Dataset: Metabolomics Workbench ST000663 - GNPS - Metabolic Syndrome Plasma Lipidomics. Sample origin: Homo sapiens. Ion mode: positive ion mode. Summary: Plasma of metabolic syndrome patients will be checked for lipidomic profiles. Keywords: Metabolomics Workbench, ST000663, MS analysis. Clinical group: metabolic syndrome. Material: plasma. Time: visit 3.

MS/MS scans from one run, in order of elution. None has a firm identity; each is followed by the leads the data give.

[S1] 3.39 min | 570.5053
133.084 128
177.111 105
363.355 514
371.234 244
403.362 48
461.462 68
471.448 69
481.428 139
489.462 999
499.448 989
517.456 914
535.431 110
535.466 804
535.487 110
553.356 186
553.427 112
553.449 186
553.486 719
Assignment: Composition C34H68NO5+; not identified further. A better scan would help confirm this.

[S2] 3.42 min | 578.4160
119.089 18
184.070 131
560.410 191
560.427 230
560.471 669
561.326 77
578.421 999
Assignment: Composition C30H61NO7P+; not identified further. A better scan would help confirm this.

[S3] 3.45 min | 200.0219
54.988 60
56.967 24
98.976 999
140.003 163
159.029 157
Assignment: Likely calcium adduct ion: CaC6H10NO4+. (p = 0.80)
